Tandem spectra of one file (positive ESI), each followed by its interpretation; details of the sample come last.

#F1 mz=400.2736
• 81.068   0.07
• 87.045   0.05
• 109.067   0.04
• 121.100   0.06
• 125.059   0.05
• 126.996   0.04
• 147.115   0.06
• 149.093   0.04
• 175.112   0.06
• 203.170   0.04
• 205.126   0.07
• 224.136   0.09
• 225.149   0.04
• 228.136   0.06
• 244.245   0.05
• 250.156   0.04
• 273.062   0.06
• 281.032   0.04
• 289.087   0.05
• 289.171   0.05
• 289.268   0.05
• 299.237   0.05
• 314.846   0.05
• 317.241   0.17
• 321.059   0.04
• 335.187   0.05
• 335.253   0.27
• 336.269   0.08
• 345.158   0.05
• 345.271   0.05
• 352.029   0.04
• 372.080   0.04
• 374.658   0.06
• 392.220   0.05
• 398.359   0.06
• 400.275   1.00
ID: Small ions: 87.045 C4H7O2+. Formula: undetermined. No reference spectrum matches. tR 10.2 min.

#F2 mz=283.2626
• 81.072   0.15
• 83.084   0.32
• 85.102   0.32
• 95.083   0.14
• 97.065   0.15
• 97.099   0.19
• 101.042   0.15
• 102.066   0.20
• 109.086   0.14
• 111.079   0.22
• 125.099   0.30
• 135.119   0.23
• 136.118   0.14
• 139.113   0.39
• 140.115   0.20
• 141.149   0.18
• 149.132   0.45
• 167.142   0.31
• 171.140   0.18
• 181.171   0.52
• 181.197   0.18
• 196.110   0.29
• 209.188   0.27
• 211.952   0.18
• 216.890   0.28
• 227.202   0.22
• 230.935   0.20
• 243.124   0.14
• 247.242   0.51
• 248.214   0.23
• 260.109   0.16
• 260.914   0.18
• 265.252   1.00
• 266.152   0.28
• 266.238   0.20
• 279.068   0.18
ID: The ion is C18H35O2+. Some main peaks are unassigned, so the spectrum may be mixed. tR 10.3 min.

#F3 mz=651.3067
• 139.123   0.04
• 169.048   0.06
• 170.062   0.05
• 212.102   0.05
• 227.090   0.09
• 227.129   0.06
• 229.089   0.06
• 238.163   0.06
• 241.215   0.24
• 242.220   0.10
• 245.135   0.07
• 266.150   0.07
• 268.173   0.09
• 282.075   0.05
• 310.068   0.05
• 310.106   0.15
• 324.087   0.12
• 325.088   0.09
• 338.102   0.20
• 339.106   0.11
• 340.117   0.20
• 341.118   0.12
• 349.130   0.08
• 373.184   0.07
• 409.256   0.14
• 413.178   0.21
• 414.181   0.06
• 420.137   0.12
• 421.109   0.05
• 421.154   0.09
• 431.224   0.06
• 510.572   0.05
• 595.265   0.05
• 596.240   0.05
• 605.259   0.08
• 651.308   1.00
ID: Neutral losses: C2H6O to 605.259. Small ions: 139.123 C8H15N2+. Formula: undetermined. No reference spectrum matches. tR 10.0 min.

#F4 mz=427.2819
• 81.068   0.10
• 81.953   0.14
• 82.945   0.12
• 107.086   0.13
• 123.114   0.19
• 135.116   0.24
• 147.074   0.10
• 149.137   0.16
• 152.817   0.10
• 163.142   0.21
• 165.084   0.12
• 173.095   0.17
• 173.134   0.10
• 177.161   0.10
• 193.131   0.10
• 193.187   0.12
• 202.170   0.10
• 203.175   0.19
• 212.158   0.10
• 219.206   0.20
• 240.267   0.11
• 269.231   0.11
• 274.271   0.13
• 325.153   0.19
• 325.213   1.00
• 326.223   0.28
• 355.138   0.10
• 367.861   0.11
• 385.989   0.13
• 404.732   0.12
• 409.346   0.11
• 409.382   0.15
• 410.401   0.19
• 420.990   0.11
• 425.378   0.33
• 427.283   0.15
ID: Small ions: 107.086 C8H11+. Formula: undetermined. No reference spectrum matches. tR 10.6 min.

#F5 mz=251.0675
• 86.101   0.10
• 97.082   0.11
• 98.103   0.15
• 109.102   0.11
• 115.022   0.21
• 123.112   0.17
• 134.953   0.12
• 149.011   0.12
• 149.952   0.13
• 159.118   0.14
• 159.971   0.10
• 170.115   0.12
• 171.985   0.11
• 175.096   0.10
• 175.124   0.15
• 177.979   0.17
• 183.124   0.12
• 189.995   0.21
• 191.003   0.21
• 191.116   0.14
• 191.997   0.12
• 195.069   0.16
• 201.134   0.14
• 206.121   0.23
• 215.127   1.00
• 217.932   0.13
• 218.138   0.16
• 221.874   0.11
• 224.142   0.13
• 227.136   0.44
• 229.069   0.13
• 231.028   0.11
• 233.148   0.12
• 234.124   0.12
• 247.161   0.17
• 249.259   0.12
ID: Ion formula probably C14H12NaO3+. Another ion of the same compound would help confirm this. Some main peaks are unassigned, so the spectrum may be mixed. tR 10.4 min.

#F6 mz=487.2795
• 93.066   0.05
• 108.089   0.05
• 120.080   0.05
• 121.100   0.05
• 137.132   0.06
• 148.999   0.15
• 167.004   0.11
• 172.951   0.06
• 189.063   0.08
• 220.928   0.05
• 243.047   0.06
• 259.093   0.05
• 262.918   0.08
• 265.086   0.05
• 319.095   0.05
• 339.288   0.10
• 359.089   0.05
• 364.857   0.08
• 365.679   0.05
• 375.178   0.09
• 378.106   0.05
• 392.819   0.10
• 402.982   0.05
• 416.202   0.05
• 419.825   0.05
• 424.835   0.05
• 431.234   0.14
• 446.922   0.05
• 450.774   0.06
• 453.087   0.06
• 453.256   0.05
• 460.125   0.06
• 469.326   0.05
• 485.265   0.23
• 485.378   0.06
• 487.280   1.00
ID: Small ions: 137.132 C10H17+, 120.080 C8H10N+. Possible markers: 120.080 (phenylalanine immonium). Formula: undetermined. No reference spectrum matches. tR 9.0 min.

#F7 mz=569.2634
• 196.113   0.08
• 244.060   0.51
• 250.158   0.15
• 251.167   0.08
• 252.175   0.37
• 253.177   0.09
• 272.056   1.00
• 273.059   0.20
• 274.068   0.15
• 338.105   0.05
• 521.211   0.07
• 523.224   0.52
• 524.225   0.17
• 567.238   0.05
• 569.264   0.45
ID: Ion formula probably C34H37N2O6+. Estimated probability 0.58. tR 9.3 min.
Peak assignments: 569.264: precursor; 523.224: C32H31N2O5+ loss of C2H6O; 274.068: C14H12NO5+; 272.056: C14H10NO5+; 252.175: C18H22N+; 250.158: C18H20N+; 244.060: C13H10NO4+

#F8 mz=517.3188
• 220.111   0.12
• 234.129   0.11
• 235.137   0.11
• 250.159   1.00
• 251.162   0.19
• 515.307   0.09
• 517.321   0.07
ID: Ion C36H41N2O+, likely [M+H]+ of C36H40N2O; structure open. Estimated probability 0.74. tR 10.3 min.
Peak assignments: 517.321: precursor; 250.159: C18H20N+; 234.129: C17H16N+; 220.111: C16H14N+

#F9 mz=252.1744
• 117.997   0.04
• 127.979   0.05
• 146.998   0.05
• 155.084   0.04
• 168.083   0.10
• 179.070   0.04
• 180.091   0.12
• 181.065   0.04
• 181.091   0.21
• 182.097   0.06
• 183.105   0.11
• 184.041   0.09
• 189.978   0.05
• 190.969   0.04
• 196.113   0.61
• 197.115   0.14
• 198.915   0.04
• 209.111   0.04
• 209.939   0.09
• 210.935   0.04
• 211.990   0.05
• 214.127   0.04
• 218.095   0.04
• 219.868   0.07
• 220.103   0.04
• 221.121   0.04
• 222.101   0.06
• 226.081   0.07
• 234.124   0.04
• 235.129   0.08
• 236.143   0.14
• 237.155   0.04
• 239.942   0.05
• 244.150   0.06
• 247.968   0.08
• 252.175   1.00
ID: Ion formula probably C18H22N+. tR 9.4 min.

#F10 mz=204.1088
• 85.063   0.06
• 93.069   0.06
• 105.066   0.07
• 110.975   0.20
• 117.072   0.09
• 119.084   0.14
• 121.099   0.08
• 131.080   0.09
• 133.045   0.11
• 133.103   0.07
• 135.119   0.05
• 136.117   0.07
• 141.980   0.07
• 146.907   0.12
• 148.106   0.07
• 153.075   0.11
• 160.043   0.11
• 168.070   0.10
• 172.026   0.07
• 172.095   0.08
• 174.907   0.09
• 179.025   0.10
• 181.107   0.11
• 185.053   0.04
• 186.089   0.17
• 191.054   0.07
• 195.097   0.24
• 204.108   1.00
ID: Small ions: 148.106 C5H14N3O2+, 131.080 C5H11N2O2+, 93.069 C7H9+. Formula: undetermined. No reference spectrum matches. tR 9.2 min.

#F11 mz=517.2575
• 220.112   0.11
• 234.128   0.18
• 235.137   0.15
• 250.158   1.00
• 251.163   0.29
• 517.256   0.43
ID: Ion formula probably C30H38NaO6+. Another ion of the same compound would help confirm this. tR 10.1 min.

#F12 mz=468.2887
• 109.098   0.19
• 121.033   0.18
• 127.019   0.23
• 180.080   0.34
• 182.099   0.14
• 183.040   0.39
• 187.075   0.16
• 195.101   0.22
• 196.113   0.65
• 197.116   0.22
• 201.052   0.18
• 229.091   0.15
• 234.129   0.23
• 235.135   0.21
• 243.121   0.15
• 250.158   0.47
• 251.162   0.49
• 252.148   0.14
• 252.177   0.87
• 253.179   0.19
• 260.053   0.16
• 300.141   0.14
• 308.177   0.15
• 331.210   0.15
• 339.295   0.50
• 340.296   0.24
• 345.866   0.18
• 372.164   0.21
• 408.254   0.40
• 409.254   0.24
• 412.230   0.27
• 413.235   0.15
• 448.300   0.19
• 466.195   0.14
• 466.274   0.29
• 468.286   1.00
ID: Ranked ion formulas (unconfirmed): C24H42N3O4S+ (score 0.14, explains 83%). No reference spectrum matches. tR 9.2 min.

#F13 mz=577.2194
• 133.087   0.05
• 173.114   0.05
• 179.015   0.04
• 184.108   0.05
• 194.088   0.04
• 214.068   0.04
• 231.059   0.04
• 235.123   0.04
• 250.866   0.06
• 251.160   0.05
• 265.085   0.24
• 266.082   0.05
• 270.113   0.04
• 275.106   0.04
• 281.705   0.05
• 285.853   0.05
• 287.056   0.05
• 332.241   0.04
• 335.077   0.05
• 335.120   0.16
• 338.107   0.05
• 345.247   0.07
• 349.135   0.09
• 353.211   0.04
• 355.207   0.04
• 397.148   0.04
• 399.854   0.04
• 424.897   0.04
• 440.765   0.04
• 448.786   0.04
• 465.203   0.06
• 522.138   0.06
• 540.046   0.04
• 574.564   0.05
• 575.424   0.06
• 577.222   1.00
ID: The ion is C34H34NaO7+. This scan alone may not settle the call. tR 9.6 min.

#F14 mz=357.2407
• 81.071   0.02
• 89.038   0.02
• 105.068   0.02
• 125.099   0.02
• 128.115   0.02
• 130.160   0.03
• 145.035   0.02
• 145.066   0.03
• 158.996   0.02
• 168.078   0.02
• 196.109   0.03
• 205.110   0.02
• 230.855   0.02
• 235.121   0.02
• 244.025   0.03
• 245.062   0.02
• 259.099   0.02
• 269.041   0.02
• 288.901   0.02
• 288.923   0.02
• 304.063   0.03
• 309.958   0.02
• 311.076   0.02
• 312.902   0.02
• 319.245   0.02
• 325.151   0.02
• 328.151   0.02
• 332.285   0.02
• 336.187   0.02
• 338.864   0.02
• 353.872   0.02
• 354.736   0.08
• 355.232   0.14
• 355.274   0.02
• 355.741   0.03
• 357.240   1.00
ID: The ion is C21H34NaO3+. Another ion of the same compound would help confirm this. tR 9.7 min.

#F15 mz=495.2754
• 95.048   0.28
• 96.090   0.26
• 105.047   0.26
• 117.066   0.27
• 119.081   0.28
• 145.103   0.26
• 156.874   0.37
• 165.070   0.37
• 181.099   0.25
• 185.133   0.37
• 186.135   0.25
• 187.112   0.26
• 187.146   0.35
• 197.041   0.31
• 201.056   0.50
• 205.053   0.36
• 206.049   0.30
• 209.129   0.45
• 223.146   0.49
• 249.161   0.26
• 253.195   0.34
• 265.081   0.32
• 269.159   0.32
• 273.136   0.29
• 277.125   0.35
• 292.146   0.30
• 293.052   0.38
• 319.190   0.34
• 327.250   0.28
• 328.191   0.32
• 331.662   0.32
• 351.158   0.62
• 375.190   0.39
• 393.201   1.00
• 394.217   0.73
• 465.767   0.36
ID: Ion formula probably C30H39O6+. This scan alone may not settle the call. tR 10.1 min.

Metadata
Organism or sample type: Citrus sinensis
Instrument: maXis 4G
Preparation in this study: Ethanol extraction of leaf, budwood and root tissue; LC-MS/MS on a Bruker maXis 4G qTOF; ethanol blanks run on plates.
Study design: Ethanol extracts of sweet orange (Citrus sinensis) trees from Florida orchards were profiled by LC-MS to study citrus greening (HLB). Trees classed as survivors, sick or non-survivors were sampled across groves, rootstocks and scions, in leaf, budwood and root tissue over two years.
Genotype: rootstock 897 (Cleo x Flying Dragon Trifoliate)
Disease rating: 4
Health: Sick
Extract: ethanol
Setting: orchard grove
Strain: Ruby Red scion
Material: Roots
Project: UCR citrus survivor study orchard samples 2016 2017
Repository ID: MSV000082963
